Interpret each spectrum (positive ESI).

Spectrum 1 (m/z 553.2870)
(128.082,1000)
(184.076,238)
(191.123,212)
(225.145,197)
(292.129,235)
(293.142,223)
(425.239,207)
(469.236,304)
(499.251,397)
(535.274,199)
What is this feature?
Neutral losses: H2O to 535.274, 3 H2O to 499.251. It comes off at 1.8 min.

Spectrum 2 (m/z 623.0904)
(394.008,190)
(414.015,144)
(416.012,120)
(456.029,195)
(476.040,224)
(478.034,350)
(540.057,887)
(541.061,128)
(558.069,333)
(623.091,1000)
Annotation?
Tentative formulas, best first: C18H29N2O18P2+ 0.10. It comes off at 2.4 min.

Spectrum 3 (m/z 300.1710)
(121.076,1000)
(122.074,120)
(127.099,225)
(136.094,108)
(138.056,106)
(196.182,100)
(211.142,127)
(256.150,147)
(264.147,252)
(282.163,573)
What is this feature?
Best ion formula, uncertain: C17H22N3O2+. It comes off at 3.3 min.

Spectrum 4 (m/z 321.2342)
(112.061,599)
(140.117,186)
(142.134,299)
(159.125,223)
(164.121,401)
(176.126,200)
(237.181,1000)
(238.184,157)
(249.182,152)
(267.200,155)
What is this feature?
Neutral losses: 3 H2O to 267.200. It comes off at 3.3 min.

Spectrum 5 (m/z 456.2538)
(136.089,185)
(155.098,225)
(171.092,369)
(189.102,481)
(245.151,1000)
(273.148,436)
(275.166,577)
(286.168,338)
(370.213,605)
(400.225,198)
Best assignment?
Tentative formulas, best first: C22H38N3O5S+ 0.10. It comes off at 5.0 min.

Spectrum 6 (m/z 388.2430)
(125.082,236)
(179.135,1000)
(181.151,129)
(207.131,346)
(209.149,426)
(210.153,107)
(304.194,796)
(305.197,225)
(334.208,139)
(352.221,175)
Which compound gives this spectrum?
Neutral losses: 2 H2O to 352.221, 3 H2O to 334.208. It comes off at 5.4 min.

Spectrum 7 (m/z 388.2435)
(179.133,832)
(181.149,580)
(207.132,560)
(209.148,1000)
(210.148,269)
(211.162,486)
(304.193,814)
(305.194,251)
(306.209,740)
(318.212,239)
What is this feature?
Unassigned. It comes off at 6.6 min.

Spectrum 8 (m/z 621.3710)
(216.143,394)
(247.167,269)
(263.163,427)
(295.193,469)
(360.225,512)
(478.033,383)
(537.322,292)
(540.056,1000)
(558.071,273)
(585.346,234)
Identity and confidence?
Neutral losses: 2 H2O to 585.346. It comes off at 8.7 min.

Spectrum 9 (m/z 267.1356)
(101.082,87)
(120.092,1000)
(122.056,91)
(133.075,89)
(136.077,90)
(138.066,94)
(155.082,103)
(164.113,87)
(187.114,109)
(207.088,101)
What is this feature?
Tentative formulas, best first: C13H19N2O4+ 0.08. It comes off at 9.4 min.

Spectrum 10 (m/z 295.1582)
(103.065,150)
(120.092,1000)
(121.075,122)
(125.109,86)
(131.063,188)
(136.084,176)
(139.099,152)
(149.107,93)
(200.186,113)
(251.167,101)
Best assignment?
Neutral losses: CO2 to 251.167. Fragments with one fitting formula: 125.109 C7H13N2+. It comes off at 9.5 min.

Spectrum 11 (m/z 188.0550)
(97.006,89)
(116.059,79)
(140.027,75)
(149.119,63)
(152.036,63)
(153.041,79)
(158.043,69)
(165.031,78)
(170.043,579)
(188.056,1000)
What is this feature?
Tentative formulas, best first: C7H10NO5+ 0.86. The first would be C7H9NO5 as [M+H]+. Neutral losses: H2O to 170.043, CH2O to 158.043. It comes off at 10.5 min.

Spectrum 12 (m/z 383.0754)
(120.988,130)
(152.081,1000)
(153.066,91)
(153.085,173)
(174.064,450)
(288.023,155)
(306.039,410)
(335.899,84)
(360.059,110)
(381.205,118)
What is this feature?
Tentative formulas, best first: C18H15ClF3N2O2+ 0.25; C17H15F3N2O3P+ 0.19. It comes off at 16.2 min.

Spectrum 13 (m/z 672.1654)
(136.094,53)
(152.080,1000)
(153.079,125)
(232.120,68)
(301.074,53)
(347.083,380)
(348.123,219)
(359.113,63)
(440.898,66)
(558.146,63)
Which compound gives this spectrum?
No confident match or formula. It comes off at 16.8 min.

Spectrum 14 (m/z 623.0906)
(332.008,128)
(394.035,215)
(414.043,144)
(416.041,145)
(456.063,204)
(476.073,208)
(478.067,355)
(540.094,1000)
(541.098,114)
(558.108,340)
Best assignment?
Tentative formulas, best first: C18H29N2O18P2+ 0.12. It comes off at 17.6 min.

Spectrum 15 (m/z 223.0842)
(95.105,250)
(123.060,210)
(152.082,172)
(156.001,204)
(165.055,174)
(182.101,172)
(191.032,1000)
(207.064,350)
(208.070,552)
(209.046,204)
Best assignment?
Tentative formulas, best first: C9H11N4O3+ 0.09. It comes off at 19.0 min.

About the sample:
Source given for the study: Colostethus panamansis
MS platform: maXis
Sample metadata: setting: dorsal skin; extract: ethyl acetate; medium: R2A broth
Dataset: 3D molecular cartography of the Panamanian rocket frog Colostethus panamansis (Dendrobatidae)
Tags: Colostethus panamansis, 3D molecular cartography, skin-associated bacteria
